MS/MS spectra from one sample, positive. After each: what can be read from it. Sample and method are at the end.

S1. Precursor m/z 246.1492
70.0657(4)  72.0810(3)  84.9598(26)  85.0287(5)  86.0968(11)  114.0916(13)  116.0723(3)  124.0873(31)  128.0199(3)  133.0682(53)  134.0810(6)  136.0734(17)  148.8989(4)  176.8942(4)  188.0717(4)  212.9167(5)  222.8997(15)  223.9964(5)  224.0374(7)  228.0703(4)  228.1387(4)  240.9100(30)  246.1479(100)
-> Fragments with one fitting formula: 114.0916 C6H12NO+, 86.0968 C5H12N+, 85.0287 C4H5O2+, 72.0810 C4H10N+, 70.0657 C4H8N+. Retention 63 s.

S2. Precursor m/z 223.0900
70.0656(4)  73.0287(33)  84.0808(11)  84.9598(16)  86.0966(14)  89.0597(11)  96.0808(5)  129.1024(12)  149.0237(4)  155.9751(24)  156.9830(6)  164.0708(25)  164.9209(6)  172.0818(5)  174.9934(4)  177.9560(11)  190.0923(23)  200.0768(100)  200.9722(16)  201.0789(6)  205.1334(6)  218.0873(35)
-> Fragments with one fitting formula: 84.0808 C5H10N+. Retention 64 s.

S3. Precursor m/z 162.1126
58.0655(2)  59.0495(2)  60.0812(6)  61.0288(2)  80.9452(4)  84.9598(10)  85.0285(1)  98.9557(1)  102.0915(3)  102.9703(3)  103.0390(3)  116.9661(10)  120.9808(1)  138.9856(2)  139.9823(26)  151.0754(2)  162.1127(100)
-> Ion formula C7H16NO3+; adduct and structure open. Retention 64 s.

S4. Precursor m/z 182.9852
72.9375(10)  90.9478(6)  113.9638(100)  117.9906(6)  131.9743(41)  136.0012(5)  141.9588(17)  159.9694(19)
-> Reads as inorganic or metal-containing ion. Confidence 0.80. Retention 67 s.

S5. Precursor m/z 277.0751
152.0279(9)(C6H6N3S+)  188.0276(11)(C9H6N3S+ (C3H7NO2 lost))  190.0434(70)(C9H8N3S+ (C3H5NO2 lost))  206.0749(10)(C10H12N3S+ (C2HNO2 lost))  233.0855(9)(C11H13N4S+ (CO2 lost))  250.0641(3)(C11H12N3O2S+ (HCN lost))  277.0751(100)(C12H13N4O2S+ (precursor))
-> Ion C12H13N4O2S+, likely [M+H]+ of C12H12N4O2S; structure open. Confidence 0.82. Retention 72 s.
Chance of each structure for C12H12N4O2S [M+H]+: O=C1OCC2CN(c3ncnc4sccc34)CCN12: 40%; something else: 60%

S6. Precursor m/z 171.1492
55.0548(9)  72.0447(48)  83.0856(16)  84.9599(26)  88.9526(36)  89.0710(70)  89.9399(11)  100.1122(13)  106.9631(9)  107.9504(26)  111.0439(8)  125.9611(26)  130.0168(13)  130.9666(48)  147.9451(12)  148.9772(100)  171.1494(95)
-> Tentative composition C9H19N2O+. Much of the strong signal is not assigned to this ion. Retention 72 s.

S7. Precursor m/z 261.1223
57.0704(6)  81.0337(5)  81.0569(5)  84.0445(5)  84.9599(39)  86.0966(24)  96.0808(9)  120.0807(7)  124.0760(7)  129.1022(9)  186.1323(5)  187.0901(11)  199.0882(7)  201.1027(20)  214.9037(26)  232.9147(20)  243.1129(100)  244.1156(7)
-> Precursor loses H2O to 243.1129. Fragments with one fitting formula: 124.0760 C7H10NO+, 120.0807 C8H10N+, 96.0808 C6H10N+, 86.0966 C5H12N+, 84.0445 C4H6NO+, 57.0704 C4H9+. Retention 73 s.

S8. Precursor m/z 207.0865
56.9653(6)  70.0656(7)  71.0494(8)(C4H7O+)  73.0286(4)(C3H5O2+)  80.9481(8)  84.9599(48)  85.0285(100)(C4H5O2+)  99.0441(86)(C5H7O2+)  102.9704(6)  123.0923(5)  143.9970(20)  148.0761(15)  149.0595(8)  190.9837(10)
-> Tentative composition C8H15O6+. Confidence 0.76. Retention 73 s.
Chance of each structure for C8H14O6 [M+H]+: 2-O-acetyl-rhamnose, CC(=O)OC1C(O)OC(C)C(O)C1O: 24%; OCC1OCOC2C(CO)OCOC12: 13%; OCC(O)C1OCOC2COCOC21: 11%; something else: 52%

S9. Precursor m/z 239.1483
70.0657(5)  72.0814(6)  73.0287(5)(C3H5O2+)  84.0811(5)  84.9600(33)  89.0598(100)(C4H9O2+)  133.0859(31)(C6H13O3+)  148.0765(18)  195.1226(12)(C8H19O5+ (C2H4O lost))  208.0978(26)  216.9019(17)  216.9515(8)  216.9801(5)  234.9113(5)  234.9618(16)
-> [M+H]+ of C10H22O6; best candidate, uncertain: pentaethylene glycol, OCCOCCOCCOCCOCCO. Confidence 0.68. Retention 74 s.
Chance of each structure for C10H22O6 [M+H]+: pentaethylene glycol, OCCOCCOCCOCCOCCO: 68%; something else: 32%

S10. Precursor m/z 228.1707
70.0654(18)(C4H8N+)  72.0810(5)(C4H10N+)  86.0966(50)(C5H12N+)  94.0653(3)(C6H8N+)  116.0707(75)(C5H10NO2+)  129.1026(5)(C6H13N2O+ (C5H9NO lost))  150.1279(10)(C10H16N+ (CH6N2O2 lost))  159.0225(4)  168.1385(28)(C10H18NO+ (CH4N2O lost))  186.1490(79)(C10H20NO2+ (CH2N2 lost))  187.1524(3)  210.1600(5)(C11H20N3O+ (H2O lost))  228.1709(100)(C11H22N3O2+ (precursor))
-> Tentative composition C11H22N3O2+. Confidence 0.73. Retention 75 s.

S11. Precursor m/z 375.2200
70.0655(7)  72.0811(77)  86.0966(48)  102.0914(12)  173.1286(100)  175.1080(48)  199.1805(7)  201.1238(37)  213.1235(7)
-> Fragments with one fitting formula: 86.0966 C5H12N+, 72.0811 C4H10N+, 70.0655 C4H8N+. Retention 76 s.

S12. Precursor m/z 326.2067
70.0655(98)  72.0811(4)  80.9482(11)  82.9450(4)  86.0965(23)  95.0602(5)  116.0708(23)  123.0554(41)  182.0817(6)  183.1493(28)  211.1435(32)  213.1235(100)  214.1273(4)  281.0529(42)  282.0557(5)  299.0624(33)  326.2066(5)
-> Fragments with one fitting formula: 116.0708 C5H10NO2+, 86.0965 C5H12N+, 70.0655 C4H8N+. Retention 76 s.

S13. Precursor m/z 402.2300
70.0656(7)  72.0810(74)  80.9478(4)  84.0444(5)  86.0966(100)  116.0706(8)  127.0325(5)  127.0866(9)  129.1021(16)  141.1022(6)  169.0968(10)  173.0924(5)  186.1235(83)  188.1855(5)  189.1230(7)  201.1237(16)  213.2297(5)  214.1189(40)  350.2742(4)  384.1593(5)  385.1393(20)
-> Fragments with one fitting formula: 116.0706 C5H10NO2+, 86.0966 C5H12N+, 72.0810 C4H10N+, 70.0656 C4H8N+. Retention 78 s.

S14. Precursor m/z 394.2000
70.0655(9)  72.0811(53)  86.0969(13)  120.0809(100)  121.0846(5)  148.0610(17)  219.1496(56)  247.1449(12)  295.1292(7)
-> Fragments with one fitting formula: 120.0809 C8H10N+, 86.0969 C5H12N+, 72.0811 C4H10N+, 70.0655 C4H8N+. Ranked ion formulas (unconfirmed): C16H32N3O6S+ 0.17. Retention 78 s.

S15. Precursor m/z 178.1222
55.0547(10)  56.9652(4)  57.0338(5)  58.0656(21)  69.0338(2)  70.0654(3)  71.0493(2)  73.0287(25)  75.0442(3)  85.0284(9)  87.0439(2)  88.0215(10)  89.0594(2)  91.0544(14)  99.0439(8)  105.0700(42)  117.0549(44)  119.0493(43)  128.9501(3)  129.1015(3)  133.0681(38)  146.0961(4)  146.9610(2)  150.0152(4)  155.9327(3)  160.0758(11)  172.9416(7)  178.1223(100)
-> Ion formula C11H16NO+; adduct and structure open. A better scan would help confirm this. Retention 79 s.

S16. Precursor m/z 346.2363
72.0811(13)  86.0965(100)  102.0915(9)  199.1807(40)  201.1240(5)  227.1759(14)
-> Fragments with one fitting formula: 102.0915 C5H12NO+, 86.0965 C5H12N+, 72.0811 C4H10N+. Retention 80 s.

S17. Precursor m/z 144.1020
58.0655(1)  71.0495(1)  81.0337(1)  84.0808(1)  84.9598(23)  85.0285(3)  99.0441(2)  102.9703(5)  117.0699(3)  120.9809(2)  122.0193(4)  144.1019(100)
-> Tentative composition C7H14NO2+. Retention 80 s.

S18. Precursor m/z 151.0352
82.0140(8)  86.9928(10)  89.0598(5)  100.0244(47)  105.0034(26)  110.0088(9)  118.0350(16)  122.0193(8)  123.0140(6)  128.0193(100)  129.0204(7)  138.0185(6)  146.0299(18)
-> Likely magnesium adduct ion: MgC5H7N2O2+. Confidence 0.79. Retention 81 s.

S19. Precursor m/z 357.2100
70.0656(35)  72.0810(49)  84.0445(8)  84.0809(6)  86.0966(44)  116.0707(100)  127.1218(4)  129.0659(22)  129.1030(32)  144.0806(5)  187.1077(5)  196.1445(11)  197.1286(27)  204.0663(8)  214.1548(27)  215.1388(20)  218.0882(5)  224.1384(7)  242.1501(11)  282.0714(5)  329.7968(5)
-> Fragments with one fitting formula: 144.0806 C10H10N+, 129.1030 C6H13N2O+, 129.0659 C5H9N2O2+, 116.0707 C5H10NO2+, 86.0966 C5H12N+, 84.0809 C5H10N+, 84.0445 C4H6NO+, 72.0810 C4H10N+, 70.0656 C4H8N+. Retention 81 s.

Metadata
Source given for the study: environmental samples
Mass spectrometer: Q Exactive
Preparation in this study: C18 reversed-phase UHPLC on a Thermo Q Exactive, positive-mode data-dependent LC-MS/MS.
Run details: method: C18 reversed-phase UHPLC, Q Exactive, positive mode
Data set: EMP 500 Metabolomics
Repository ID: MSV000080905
